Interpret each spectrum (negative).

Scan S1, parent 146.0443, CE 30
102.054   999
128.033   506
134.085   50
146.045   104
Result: Tentatively glutamic acid, NC(CCC(=O)O)C(=O)O or a related isomer (C5H9NO4, [M-H]-). Estimated probability 0.52. RT 538 s.
Ranked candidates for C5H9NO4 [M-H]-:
glutamic acid, NC(CCC(=O)O)C(=O)O (0.41)
threo-beta-Methylaspartic acid, CC(C(=O)O)C(N)C(=O)O (0.12)
not listed (0.47)
Fragment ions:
102.054: C4H8NO2- (CO2 lost)
128.033: C5H6NO3- (H2O lost)
146.045: C5H8NO4- (precursor)

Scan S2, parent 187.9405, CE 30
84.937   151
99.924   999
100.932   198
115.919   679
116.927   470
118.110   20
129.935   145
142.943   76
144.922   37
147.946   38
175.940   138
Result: Reads as inorganic or metal-containing ion. Estimated probability 0.80. RT 538 s.

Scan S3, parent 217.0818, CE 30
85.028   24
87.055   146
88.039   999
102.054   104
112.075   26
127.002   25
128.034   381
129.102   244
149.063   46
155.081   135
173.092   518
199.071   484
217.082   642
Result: Likely Alanine glutamate, CC(N)C(=O)NC(CCC(=O)O)C(=O)O or a close isomer (C8H14N2O5, [M-H]-). Likely class: Carboxylic acids and derivatives. Estimated probability 0.76. RT 540 s.
Ranked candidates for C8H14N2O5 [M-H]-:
Alanine glutamate, CC(N)C(=O)NC(CCC(=O)O)C(=O)O (0.76)
not listed (0.24)
Fragment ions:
87.055: C3H7N2O-
88.039: C3H6NO2-
102.054: C4H8NO2-
128.034: C5H6NO3- (C3H7NO2 lost)
129.102: C6H13N2O- (C2O4 lost)
155.081: C7H11N2O2- (CH2O3 lost)
173.092: C7H13N2O3- (CO2 lost)
199.071: C8H11N2O4- (H2O lost)
217.082: C8H13N2O5- (precursor)

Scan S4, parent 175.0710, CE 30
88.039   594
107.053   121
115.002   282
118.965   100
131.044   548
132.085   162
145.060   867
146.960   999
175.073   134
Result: C6H11N2O4-; most likely C6H12N2O4 as [M-H]-. No structure assigned. This scan alone may not settle the call. Estimated probability 0.83. RT 540 s.
Fragment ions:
88.039: C3H6NO2- (C3H5NO2 lost)
115.002: C4H3O4- (C2H8N2 lost)
131.044: C4H7N2O3- (C2H4O lost)
145.060: C5H9N2O3- (CH2O lost)

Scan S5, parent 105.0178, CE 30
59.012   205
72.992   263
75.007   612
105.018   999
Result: Ion formula probably C3H5O4-. Estimated probability 0.85. RT 541 s.
Fragment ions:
59.012: C2H3O2- (CH2O2 lost)
72.992: C2HO3- (CH4O lost)
75.007: C2H3O3- (CH2O lost)
105.018: C3H5O4- (precursor)

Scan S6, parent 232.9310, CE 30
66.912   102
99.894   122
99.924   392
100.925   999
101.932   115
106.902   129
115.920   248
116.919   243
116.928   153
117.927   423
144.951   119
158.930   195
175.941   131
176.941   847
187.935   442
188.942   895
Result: Reads as inorganic or metal-containing ion. Estimated probability 0.80. RT 541 s.

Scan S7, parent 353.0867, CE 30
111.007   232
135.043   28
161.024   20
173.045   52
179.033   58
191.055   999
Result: [M-H]- of C16H18O9; best candidate, uncertain: Chlorogenic Acid, O=C(C=Cc1ccc(O)c(O)c1)OC1CC(O)(C(=O)O)CC(O)C1O. Likely class: Cinnamic acids and derivatives. Estimated probability 0.53. RT 541 s.
Ranked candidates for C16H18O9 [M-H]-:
Chlorogenic Acid, O=C(C=Cc1ccc(O)c(O)c1)OC1CC(O)(C(=O)O)CC(O)C1O (0.53)
1-Caffeoylquinic acid, O=C(C=Cc1ccc(O)c(O)c1)OC1(C(=O)O)CC(O)C(O)C(O)C1 (0.05)
Cryptochlorogenic acid, O=C(C=Cc1ccc(O)c(O)c1)OC1C(O)CC(O)(C(=O)O)CC1O (0.05)
not listed (0.37)
Fragment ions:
111.007: C5H3O3-
173.045: C7H9O5-
179.033: C9H7O4-
191.055: C7H11O6-

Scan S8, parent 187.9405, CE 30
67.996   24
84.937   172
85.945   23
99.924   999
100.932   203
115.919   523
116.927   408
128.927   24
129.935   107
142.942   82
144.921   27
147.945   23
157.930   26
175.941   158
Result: Reads as inorganic or metal-containing ion. Estimated probability 0.80. RT 542 s.

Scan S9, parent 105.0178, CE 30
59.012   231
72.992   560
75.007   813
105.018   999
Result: Ion formula probably C3H5O4-. Estimated probability 0.85. RT 544 s.
Fragment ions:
59.012: C2H3O2- (CH2O2 lost)
72.992: C2HO3- (CH4O lost)
75.007: C2H3O3- (CH2O lost)
105.018: C3H5O4- (precursor)

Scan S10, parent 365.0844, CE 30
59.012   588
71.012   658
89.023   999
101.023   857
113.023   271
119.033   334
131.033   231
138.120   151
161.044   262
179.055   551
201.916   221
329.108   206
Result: Ion formula probably C11H22ClO11-. Another ion of the same compound would help confirm this. Estimated probability 0.63. RT 544 s.
Fragment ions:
59.012: C2H3O2-
71.012: C3H3O2-
89.023: C3H5O3-
101.023: C4H5O3-
113.023: C5H5O3-
119.033: C4H7O4-
131.033: C5H7O4-
161.044: C6H9O5-
179.055: C6H11O6-
329.108: C11H21O11- (HCl lost)

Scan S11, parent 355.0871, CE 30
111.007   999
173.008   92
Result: Ion formula probably C12H19O12-. Estimated probability 0.65. RT 544 s.
Fragment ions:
111.007: C5H3O3-
173.008: C6H5O6-

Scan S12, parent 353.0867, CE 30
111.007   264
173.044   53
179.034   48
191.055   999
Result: [M-H]- of C16H18O9; best candidate, uncertain: Chlorogenic Acid, O=C(C=Cc1ccc(O)c(O)c1)OC1CC(O)(C(=O)O)CC(O)C1O. Likely class: Cinnamic acids and derivatives. Estimated probability 0.52. RT 545 s.
Ranked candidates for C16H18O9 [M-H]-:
Chlorogenic Acid, O=C(C=Cc1ccc(O)c(O)c1)OC1CC(O)(C(=O)O)CC(O)C1O (0.52)
1-Caffeoylquinic acid, O=C(C=Cc1ccc(O)c(O)c1)OC1(C(=O)O)CC(O)C(O)C(O)C1 (0.05)
Cryptochlorogenic acid, O=C(C=Cc1ccc(O)c(O)c1)OC1C(O)CC(O)(C(=O)O)CC1O (0.05)
not listed (0.38)
Fragment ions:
111.007: C5H3O3-
173.044: C7H9O5-
179.034: C9H7O4-
191.055: C7H11O6-

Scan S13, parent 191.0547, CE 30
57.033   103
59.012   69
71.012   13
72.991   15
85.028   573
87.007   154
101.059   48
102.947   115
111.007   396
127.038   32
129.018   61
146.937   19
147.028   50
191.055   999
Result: [M-H]- of C7H12O6, probably Quinic acid, O=C(O)C1(O)CC(O)C(O)C(O)C1. Estimated probability 0.80. The spectrum may be mixed. RT 545 s.
Ranked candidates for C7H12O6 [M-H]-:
Quinic acid, O=C(O)C1(O)CC(O)C(O)C(O)C1 (0.80)
not listed (0.20)
Fragment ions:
57.033: C3H5O-
59.012: C2H3O2- acetate or sugar cross-ring ion
85.028: C4H5O2-
87.007: C3H3O3-
101.059: C5H9O2- (C2H2O4 lost)
111.007: C5H3O3- (C2H8O3 lost)
127.038: C6H7O3- (CH2O2 + H2O lost)
129.018: C5H5O4- (C2H6O2 lost)
147.028: C5H7O5- (C2H4O lost)
191.055: C7H11O6- (precursor)

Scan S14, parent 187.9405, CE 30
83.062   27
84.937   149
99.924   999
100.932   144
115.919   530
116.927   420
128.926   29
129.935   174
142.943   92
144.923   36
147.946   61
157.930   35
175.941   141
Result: Reads as inorganic or metal-containing ion. Estimated probability 0.80. RT 546 s.

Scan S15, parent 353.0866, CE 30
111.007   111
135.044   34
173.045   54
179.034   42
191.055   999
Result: [M-H]- of C16H18O9, probably Chlorogenic Acid, O=C(C=Cc1ccc(O)c(O)c1)OC1CC(O)(C(=O)O)CC(O)C1O. Likely class: Organooxygen compounds. Estimated probability 0.88. RT 548 s.
Ranked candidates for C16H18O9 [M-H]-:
Chlorogenic Acid, O=C(C=Cc1ccc(O)c(O)c1)OC1CC(O)(C(=O)O)CC(O)C1O (0.88)
not listed (0.12)
Fragment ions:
111.007: C5H3O3-
173.045: C7H9O5-
179.034: C9H7O4- caffeate
191.055: C7H11O6- quinate

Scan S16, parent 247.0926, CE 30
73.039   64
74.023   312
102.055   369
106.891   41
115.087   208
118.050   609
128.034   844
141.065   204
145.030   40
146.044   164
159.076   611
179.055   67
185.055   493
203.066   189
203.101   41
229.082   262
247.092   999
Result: Tentatively Thr-Glu, CC(O)C(N)C(=O)NC(CCC(=O)O)C(=O)O or a related isomer (C9H16N2O6, [M-H]-). Likely class: Carboxylic acids and derivatives. Estimated probability 0.66. RT 548 s.
Ranked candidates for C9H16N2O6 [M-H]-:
Thr-Glu, CC(O)C(N)C(=O)NC(CCC(=O)O)C(=O)O (0.66)
not listed (0.34)
Fragment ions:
73.039: C2H5N2O-
74.023: C2H4NO2-
102.055: C4H8NO2-
115.087: C5H11N2O-
118.050: C4H8NO3-
128.034: C5H6NO3-
141.065: C6H9N2O2-
146.044: C5H8NO4-
159.076: C6H11N2O3- (C3H4O3 lost)
179.055: C6H11O6- (C3H4N2 lost)
185.055: C7H9N2O4- (C2H6O2 lost)
203.066: C7H11N2O5- (C2H4O lost)
203.101: C8H15N2O4- (CO2 lost)
229.082: C9H13N2O5- (H2O lost)
247.092: C9H15N2O6- (precursor)

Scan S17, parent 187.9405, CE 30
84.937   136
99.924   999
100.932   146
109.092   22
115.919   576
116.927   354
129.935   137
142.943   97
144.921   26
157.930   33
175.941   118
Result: Reads as inorganic or metal-containing ion. Estimated probability 0.80. RT 549 s.

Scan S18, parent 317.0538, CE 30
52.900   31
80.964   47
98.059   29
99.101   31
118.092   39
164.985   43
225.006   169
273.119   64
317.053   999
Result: Tentatively O=S(=O)(O)CC1OC(OCC(O)CO)C(O)C(O)C1O or a related isomer (C9H18O10S, [M-H]-). Estimated probability 0.63. RT 550 s.
Ranked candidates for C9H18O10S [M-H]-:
O=S(=O)(O)CC1OC(OCC(O)CO)C(O)C(O)C1O (0.63)
not listed (0.37)
Fragment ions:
80.964: HO3S-
164.985: C4H5O5S-
225.006: C6H9O7S- (C3H8O3 lost)
317.053: C9H17O10S- (precursor)

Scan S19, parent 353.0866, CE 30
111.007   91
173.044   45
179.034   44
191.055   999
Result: [M-H]- of C16H18O9, probably Chlorogenic Acid, O=C(C=Cc1ccc(O)c(O)c1)OC1CC(O)(C(=O)O)CC(O)C1O. Likely class: Cinnamic acids and derivatives. Estimated probability 0.81. RT 551 s.
Ranked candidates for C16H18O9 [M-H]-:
Chlorogenic Acid, O=C(C=Cc1ccc(O)c(O)c1)OC1CC(O)(C(=O)O)CC(O)C1O (0.81)
Cryptochlorogenic acid, O=C(C=Cc1ccc(O)c(O)c1)OC1C(O)CC(O)(C(=O)O)CC1O (0.04)
not listed (0.15)
Fragment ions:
111.007: C5H3O3-
173.044: C7H9O5-
179.034: C9H7O4- caffeate
191.055: C7H11O6- quinate

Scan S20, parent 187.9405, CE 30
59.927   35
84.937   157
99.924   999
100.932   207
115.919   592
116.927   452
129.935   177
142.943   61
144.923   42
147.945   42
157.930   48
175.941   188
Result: Reads as inorganic or metal-containing ion. Estimated probability 0.80. RT 552 s.

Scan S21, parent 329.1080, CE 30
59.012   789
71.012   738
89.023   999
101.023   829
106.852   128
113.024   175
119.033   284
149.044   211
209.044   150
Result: C11H21O11-; most likely C11H22O11 as [M-H]-. No structure assigned. Estimated probability 0.82. RT 552 s.
Ranked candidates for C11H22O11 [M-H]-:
OCC(O)C(OC1OC(CO)C(O)C(O)C1O)C(O)C(O)O (0.14)
OCC1OC(OCC(O)C(O)C(O)C(O)O)C(O)C(O)C1O (0.04)
OCC(O)C(O)C(O)C(O)OC1OC(CO)C(O)C(O)C1O (in silico) (0.04)
not listed (0.78)
Fragment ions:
59.012: C2H3O2-
71.012: C3H3O2-
89.023: C3H5O3-
101.023: C4H5O3-
113.024: C5H5O3-
119.033: C4H7O4-
149.044: C5H9O5-
209.044: C10H9O5-

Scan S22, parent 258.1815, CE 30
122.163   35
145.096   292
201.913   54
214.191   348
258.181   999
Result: C12H24N3O3-; most likely C12H25N3O3 as [M-H]-. No structure assigned. Likely class: Carboxylic acids and derivatives. Estimated probability 0.74. RT 554 s.
Ranked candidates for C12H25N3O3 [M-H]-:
2-amino-6-(6-aminohexanoylamino)hexanoic acid, NCCCCCC(=O)NCCCCC(N)C(=O)O (0.12)
CN(C)CCCC(=O)NC(CCCCN)C(=O)O (in silico) (0.09)
isoleucyl-lysine, CCC(C)C(N)C(=O)NC(CCCCN)C(=O)O (0.05)
leucyllysine, CC(C)CC(N)C(=O)NC(CCCCN)C(=O)O (0.04)
6-amino-2-(5-aminohexanoylamino)hexanoic acid, CC(N)CCCC(=O)NC(CCCCN)C(=O)O (0.03)
not listed (0.67)
Fragment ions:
145.096: C6H13N2O2-
214.191: C11H24N3O- (CO2 lost)
258.181: C12H24N3O3- (precursor)

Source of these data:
Organism: Homo sapiens
Instrument: Thermo Q Exactive Plus Orbitrap
Time: time point 7
Method: HILIC, negative mode
Material: jejunum lumen supernatant
Sample metadata: factor: Time point 7
Title: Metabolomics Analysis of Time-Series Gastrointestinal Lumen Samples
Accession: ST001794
